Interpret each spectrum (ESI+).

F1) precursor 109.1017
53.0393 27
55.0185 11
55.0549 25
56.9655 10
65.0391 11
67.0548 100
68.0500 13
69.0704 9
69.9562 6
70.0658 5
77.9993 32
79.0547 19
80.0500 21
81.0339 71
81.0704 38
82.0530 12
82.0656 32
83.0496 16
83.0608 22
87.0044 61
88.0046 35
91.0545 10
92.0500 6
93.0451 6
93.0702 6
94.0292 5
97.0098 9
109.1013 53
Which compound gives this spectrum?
Ion formula C8H13+; adduct and structure open. Possibly formed in the source. Elutes at 1.1 min.

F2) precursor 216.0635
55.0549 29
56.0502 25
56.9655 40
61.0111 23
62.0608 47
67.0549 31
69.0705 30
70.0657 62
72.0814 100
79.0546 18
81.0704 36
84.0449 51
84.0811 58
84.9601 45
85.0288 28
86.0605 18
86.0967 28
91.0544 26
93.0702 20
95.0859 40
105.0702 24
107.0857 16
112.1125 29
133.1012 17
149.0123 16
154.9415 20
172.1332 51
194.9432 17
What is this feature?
[M+H]+ of C5H14NO6P; best candidate, uncertain: glycerol-3-phosphoethanolamine, NCCOP(=O)(O)OCC(O)CO. The call may need more than this one scan. Estimated probability 0.59. Elutes at 1.2 min.
Fragment ions: 86.0967 C5H12N+ | 86.0605 C4H8NO+ | 85.0288 C4H5O2+ | 84.0811 C5H10N+ | 84.0449 C4H6NO+ | 72.0814 C4H10N+ | 70.0657 C4H8N+ | 69.0705 C5H9+ | 67.0549 C5H7+ | 62.0608 C2H8NO+ | 56.0502 C3H6N+ | 55.0549 C4H7+
Possible structures for C5H14NO6P [M+H]+ (probability): glycerol-3-phosphoethanolamine, NCCOP(=O)(O)OCC(O)CO 0.59 | other 0.41

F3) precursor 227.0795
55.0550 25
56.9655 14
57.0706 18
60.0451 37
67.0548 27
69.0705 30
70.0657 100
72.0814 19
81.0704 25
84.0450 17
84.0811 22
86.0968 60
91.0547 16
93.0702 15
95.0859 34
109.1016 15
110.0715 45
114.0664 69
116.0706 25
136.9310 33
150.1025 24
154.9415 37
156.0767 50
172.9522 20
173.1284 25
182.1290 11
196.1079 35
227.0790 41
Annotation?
Best ion formula, uncertain: C11H12N2NaO2+. The call may need more than this one scan. Elutes at 1.2 min.

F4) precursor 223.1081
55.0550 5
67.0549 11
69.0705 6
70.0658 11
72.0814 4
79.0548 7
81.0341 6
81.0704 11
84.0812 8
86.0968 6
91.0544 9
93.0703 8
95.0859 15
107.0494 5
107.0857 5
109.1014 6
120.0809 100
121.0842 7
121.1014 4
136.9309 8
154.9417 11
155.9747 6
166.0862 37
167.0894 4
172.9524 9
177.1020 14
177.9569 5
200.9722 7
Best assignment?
Likely Glycyl-phenylalanine, NCC(=O)NC(Cc1ccccc1)C(=O)O or a close isomer (C11H14N2O3, [M+H]+). Likely class: Carboxylic acids and derivatives. Estimated probability 0.84. Elutes at 1.2 min.
Fragment ions: 177.1020 C10H13N2O+ | 166.0862 C9H12NO2+ | 121.1014 C9H13+ | 120.0809 C8H10N+ | 109.1014 C8H13+ | 107.0857 C8H11+ | 107.0494 C7H7O+ | 95.0859 C7H11+ | 93.0703 C7H9+ | 91.0544 C7H7+ | 86.0968 C5H12N+ | 84.0812 C5H10N+ | 81.0704 C6H9+ | 81.0341 C5H5O+ | 79.0548 C6H7+ | 72.0814 C4H10N+ | 70.0658 C4H8N+ | 69.0705 C5H9+ | 67.0549 C5H7+ | 55.0550 C4H7+
Possible structures for C11H14N2O3 [M+H]+ (probability): Glycyl-phenylalanine, NCC(=O)NC(Cc1ccccc1)C(=O)O 0.84 | other 0.16

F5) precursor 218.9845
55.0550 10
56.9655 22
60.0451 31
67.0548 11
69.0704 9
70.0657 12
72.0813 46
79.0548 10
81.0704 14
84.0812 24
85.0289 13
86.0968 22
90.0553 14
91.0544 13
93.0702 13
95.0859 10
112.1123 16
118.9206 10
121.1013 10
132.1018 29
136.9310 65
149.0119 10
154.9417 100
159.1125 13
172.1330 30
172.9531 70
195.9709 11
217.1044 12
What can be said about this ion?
Likely inorganic or metal-containing ion. This scan alone may not settle the call. Estimated probability 0.78. Elutes at 1.2 min.

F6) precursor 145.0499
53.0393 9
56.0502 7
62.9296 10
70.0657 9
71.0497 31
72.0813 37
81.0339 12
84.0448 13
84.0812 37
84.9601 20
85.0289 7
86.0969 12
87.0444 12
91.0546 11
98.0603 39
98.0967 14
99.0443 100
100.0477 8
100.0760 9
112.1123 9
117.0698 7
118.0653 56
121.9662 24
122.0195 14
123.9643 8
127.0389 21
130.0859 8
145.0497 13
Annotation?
Losses from the precursor: H2O to 127.0389, CH2O2 to 99.0443, CH2O2 + H2O to 81.0339, C2H2O3 to 71.0497. By mass alone: 99.0443 C5H7O2+, 91.0546 C7H7+, 87.0444 C4H7O2+, 85.0289 C4H5O2+, 84.0448 C4H6NO+, 81.0339 C5H5O+, 71.0497 C4H7O+, 53.0393 C4H5+. Formula: undetermined. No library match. Elutes at 1.2 min.

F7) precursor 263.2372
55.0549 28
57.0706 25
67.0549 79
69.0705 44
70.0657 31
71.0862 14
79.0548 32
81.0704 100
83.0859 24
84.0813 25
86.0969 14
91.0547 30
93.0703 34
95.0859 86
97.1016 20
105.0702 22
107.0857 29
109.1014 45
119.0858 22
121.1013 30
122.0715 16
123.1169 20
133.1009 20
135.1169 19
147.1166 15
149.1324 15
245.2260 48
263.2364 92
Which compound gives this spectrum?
Losses from the precursor: H2O to 245.2260. By mass alone: 149.1324 C11H17+, 147.1166 C11H15+, 135.1169 C10H15+, 133.1009 C10H13+, 123.1169 C9H15+, 121.1013 C9H13+, 119.0858 C9H11+, 109.1014 C8H13+, 107.0857 C8H11+, 105.0702 C8H9+, 97.1016 C7H13+, 95.0859 C7H11+, 93.0703 C7H9+, 91.0547 C7H7+, 83.0859 C6H11+, 81.0704 C6H9+, 79.0548 C6H7+, 71.0862 C5H11+, 69.0705 C5H9+, 67.0549 C5H7+, 57.0706 C4H9+, 55.0549 C4H7+. Formula: undetermined. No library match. Elutes at 1.2 min.

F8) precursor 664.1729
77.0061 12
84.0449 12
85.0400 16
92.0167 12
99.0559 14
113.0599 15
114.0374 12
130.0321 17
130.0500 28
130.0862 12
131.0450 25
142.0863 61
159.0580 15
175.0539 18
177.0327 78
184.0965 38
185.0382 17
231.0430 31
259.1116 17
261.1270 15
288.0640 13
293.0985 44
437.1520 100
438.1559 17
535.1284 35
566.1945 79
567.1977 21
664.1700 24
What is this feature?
By mass alone: 130.0500 C5H8NO3+, 113.0599 C6H9O2+, 99.0559 C4H7N2O+, 85.0400 C3H5N2O+, 84.0449 C4H6NO+. Formula: undetermined. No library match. Elutes at 1.2 min.

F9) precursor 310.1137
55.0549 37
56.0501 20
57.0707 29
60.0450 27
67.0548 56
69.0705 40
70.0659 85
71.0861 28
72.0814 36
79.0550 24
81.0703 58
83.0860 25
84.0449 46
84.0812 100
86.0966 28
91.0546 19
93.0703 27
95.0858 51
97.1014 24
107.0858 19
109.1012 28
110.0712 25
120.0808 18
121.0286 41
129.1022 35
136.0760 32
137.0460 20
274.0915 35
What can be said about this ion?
[M+H]+ of C11H19NO9; best candidate, uncertain: N-acetylneuraminate, CC(=O)NC1C(O)CC(O)(C(=O)O)OC1C(O)C(O)CO. Estimated probability 0.67. Elutes at 1.2 min.
Fragment ions: 136.0760 C8H10NO+ | 121.0286 C7H5O2+ | 120.0808 C8H10N+ | 109.1012 C8H13+ | 107.0858 C8H11+ | 97.1014 C7H13+ | 95.0858 C7H11+ | 93.0703 C7H9+ | 91.0546 C7H7+ | 86.0966 C5H12N+ | 84.0812 C5H10N+ | 84.0449 C4H6NO+ | 83.0860 C6H11+ | 81.0703 C6H9+ | 79.0550 C6H7+ | 72.0814 C4H10N+ | 71.0861 C5H11+ | 70.0659 C4H8N+ | 69.0705 C5H9+ | 67.0548 C5H7+ | 60.0450 C2H6NO+ | 57.0707 C4H9+ | 56.0501 C3H6N+ | 55.0549 C4H7+
Possible structures for C11H19NO9 [M+H]+ (probability): N-acetylneuraminate, CC(=O)NC1C(O)CC(O)(C(=O)O)OC1C(O)C(O)CO 0.67 | Aceneuramic acid, CC(=O)NC(C(O)CC(=O)C(=O)O)C(O)C(O)C(O)CO 0.09 | other 0.24

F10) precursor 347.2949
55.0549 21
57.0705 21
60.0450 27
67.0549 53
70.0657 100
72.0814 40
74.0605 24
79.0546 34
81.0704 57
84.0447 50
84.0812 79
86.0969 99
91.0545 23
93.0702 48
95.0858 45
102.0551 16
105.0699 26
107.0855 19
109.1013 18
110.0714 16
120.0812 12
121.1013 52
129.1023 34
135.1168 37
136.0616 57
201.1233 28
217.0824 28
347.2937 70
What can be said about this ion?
By mass alone: 135.1168 C10H15+, 121.1013 C9H13+, 120.0812 C8H10N+, 110.0714 C5H8N3+, 109.1013 C8H13+, 107.0855 C8H11+, 105.0699 C8H9+, 102.0551 C4H8NO2+, 95.0858 C7H11+, 93.0702 C7H9+, 91.0545 C7H7+, 86.0969 C5H12N+, 84.0812 C5H10N+, 84.0447 C4H6NO+, 81.0704 C6H9+, 79.0546 C6H7+, 74.0605 C3H8NO+, 72.0814 C4H10N+, 70.0657 C4H8N+, 67.0549 C5H7+, 60.0450 C2H6NO+, 57.0705 C4H9+, 55.0549 C4H7+. Formula: undetermined. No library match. Elutes at 1.2 min.

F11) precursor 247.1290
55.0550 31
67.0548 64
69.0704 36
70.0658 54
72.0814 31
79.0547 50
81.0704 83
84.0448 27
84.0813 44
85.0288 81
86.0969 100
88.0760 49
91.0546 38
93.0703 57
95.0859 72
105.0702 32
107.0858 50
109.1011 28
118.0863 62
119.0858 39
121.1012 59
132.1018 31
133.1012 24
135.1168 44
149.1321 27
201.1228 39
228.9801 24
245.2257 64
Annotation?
Likely formula C10H18N2O5 ([M+H]+, ion C10H19N2O5+). This scan alone may not settle the call. Estimated probability 0.92. Elutes at 1.2 min.
Fragment ions: 132.1018 C6H14NO2+ | 121.1012 C9H13+ | 119.0858 C9H11+ | 118.0863 C5H12NO2+ | 109.1011 C8H13+ | 107.0858 C8H11+ | 105.0702 C8H9+ | 95.0859 C7H11+ | 93.0703 C7H9+ | 91.0546 C7H7+ | 88.0760 C4H10NO+ | 86.0969 C5H12N+ | 85.0288 C4H5O2+ | 84.0813 C5H10N+ | 84.0448 C4H6NO+ | 81.0704 C6H9+ | 79.0547 C6H7+ | 72.0814 C4H10N+ | 70.0658 C4H8N+ | 69.0704 C5H9+ | 67.0548 C5H7+ | 55.0550 C4H7+
Possible structures for C10H18N2O5 [M+H]+ (probability): aspartylleucine, CC(C)CC(NC(=O)C(N)CC(=O)O)C(=O)O 0.07 | beta-Aspartylleucine, CC(C)CC(NC(=O)CC(N)C(=O)O)C(=O)O 0.06 | Asp-Ile, CCC(C)C(NC(=O)C(N)CC(=O)O)C(=O)O 0.05 | Leu-Asp, CC(C)CC(N)C(=O)NC(CC(=O)O)C(=O)O 0.04 | beta-Asp-Ile, CCC(C)C(NC(=O)CC(N)C(=O)O)C(=O)O 0.04 | other 0.74

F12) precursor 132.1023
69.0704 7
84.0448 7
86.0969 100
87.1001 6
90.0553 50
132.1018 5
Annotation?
[M+H]+ of C6H13NO2; a weak lead is Leucine, CC(C)CC(N)C(=O)O or something close to it. Likely class: Carboxylic acids and derivatives. Estimated probability 0.65. Elutes at 1.2 min.
Fragment ions: 132.1018 C6H14NO2+ precursor | 90.0553 C3H8NO2+ | 86.0969 C5H12N+ | 84.0448 C4H6NO+ | 69.0704 C5H9+
Possible structures for C6H13NO2 [M+H]+ (probability): Leucine, CC(C)CC(N)C(=O)O 0.65 | Isoleucine, CCC(C)C(N)C(=O)O 0.05 | other 0.30

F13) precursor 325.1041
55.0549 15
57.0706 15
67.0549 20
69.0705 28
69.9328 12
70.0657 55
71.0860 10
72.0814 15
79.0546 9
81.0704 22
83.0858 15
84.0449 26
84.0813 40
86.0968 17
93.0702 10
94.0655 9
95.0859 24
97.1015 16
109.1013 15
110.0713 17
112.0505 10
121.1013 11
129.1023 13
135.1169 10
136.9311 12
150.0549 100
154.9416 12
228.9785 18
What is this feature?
By mass alone: 135.1169 C10H15+, 121.1013 C9H13+, 112.0505 C4H6N3O+, 110.0713 C5H8N3+, 109.1013 C8H13+, 97.1015 C7H13+, 95.0859 C7H11+, 94.0655 C6H8N+, 93.0702 C7H9+, 86.0968 C5H12N+, 84.0813 C5H10N+, 84.0449 C4H6NO+, 83.0858 C6H11+, 81.0704 C6H9+, 79.0546 C6H7+, 72.0814 C4H10N+, 71.0860 C5H11+, 70.0657 C4H8N+, 69.0705 C5H9+, 67.0549 C5H7+, 57.0706 C4H9+, 55.0549 C4H7+. Tentative formulas, best first: C15H21N2O2S2+, score 0.20; C14H17N2O7+, score 0.12; C15H13N6O3+, score 0.10. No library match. Elutes at 1.2 min.

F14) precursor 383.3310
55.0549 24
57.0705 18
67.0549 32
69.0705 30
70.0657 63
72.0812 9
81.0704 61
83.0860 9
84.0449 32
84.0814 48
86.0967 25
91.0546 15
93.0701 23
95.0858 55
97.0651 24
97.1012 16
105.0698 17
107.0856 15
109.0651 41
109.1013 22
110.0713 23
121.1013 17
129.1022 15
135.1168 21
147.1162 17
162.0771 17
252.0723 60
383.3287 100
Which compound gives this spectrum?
By mass alone: 135.1168 C10H15+, 121.1013 C9H13+, 110.0713 C5H8N3+, 109.1013 C8H13+, 109.0651 C7H9O+, 107.0856 C8H11+, 105.0698 C8H9+, 97.1012 C7H13+, 97.0651 C6H9O+, 95.0858 C7H11+, 93.0701 C7H9+, 91.0546 C7H7+, 86.0967 C5H12N+, 84.0814 C5H10N+, 84.0449 C4H6NO+, 83.0860 C6H11+, 81.0704 C6H9+, 72.0812 C4H10N+, 70.0657 C4H8N+, 69.0705 C5H9+, 67.0549 C5H7+, 57.0705 C4H9+, 55.0549 C4H7+. Formula: undetermined. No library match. Elutes at 1.2 min.

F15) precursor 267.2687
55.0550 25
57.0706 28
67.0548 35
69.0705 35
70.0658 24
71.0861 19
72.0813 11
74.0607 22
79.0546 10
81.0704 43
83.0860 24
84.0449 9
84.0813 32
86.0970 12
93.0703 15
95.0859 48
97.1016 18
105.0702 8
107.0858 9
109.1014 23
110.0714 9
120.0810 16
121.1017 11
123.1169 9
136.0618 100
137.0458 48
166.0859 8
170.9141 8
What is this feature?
By mass alone: 123.1169 C9H15+, 109.1014 C8H13+, 97.1016 C7H13+, 95.0859 C7H11+, 83.0860 C6H11+, 81.0704 C6H9+, 71.0861 C5H11+, 69.0705 C5H9+, 67.0548 C5H7+, 57.0706 C4H9+, 55.0550 C4H7+. Formula: undetermined. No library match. Elutes at 1.2 min.

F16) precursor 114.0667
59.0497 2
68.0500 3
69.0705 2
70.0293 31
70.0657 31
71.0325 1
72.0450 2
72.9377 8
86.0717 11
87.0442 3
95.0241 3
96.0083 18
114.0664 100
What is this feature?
Likely Creatinine, CN1CC(=O)NC1=N or a close isomer (C4H7N3O, [M+H]+). Elutes at 1.2 min.

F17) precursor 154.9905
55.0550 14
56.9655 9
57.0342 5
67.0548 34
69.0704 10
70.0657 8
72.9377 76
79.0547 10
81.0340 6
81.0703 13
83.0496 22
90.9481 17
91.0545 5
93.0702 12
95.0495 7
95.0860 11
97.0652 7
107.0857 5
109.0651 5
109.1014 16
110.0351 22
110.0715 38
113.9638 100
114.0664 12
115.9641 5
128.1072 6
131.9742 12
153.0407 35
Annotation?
Likely iron adduct ion: FeC4H7N2O+. Estimated probability 0.94. Elutes at 1.2 min.

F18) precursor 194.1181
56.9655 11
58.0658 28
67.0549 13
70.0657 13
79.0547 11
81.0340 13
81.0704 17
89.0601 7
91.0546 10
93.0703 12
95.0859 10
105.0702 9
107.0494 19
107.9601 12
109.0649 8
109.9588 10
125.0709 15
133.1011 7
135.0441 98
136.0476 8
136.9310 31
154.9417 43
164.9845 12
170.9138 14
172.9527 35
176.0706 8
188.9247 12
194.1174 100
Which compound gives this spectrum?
Likely formula C11H15NO2 ([M+H]+, ion C11H16NO2+). Estimated probability 0.83. Elutes at 1.2 min.
Fragment ions: 194.1174 C11H16NO2+ precursor | 135.0441 C8H7O2+ | 133.1011 C10H13+ | 109.0649 C7H9O+ | 107.0494 C7H7O+ | 105.0702 C8H9+ | 95.0859 C7H11+ | 93.0703 C7H9+ | 91.0546 C7H7+ | 81.0704 C6H9+ | 81.0340 C5H5O+ | 79.0547 C6H7+ | 70.0657 C4H8N+ | 67.0549 C5H7+ | 58.0658 C3H8N+

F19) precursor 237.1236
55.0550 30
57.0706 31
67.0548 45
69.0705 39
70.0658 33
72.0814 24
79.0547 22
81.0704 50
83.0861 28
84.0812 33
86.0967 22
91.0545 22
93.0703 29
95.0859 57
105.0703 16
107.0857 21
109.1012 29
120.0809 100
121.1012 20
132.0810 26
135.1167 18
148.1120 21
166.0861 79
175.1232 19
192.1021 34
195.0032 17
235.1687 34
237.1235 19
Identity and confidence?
Best ion formula, uncertain: C12H17N2O3+. Estimated probability 0.73. Elutes at 1.3 min.
Fragment ions: 237.1235 C12H17N2O3+ precursor | 192.1021 C11H14NO2+ | 175.1232 C11H15N2+ | 166.0861 C9H12NO2+ | 148.1120 C10H14N+ | 135.1167 C10H15+ | 132.0810 C9H10N+ | 121.1012 C9H13+ | 120.0809 C8H10N+ | 109.1012 C8H13+ | 107.0857 C8H11+ | 105.0703 C8H9+ | 95.0859 C7H11+ | 93.0703 C7H9+ | 91.0545 C7H7+ | 86.0967 C5H12N+ | 84.0812 C5H10N+ | 83.0861 C6H11+ | 81.0704 C6H9+ | 79.0547 C6H7+ | 72.0814 C4H10N+ | 70.0658 C4H8N+ | 69.0705 C5H9+ | 67.0548 C5H7+ | 57.0706 C4H9+ | 55.0550 C4H7+
Possible structures for C12H16N2O3 [M+H]+ (probability): Cyclobarbital, CCC1(C2=CCCCC2)C(=O)NC(=O)NC1=O 0.38 | Hexobarbital, CN1C(=O)NC(=O)C(C)(C2=CCCCC2)C1=O 0.12 | other 0.50

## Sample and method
Species: Mus musculus
Acquired on: Q Exactive Plus
Run details: time: 10 days of treatment; treatment: none (uninfected); health: uninfected; material: large intestine tissue; intestine segment position: C
Dataset: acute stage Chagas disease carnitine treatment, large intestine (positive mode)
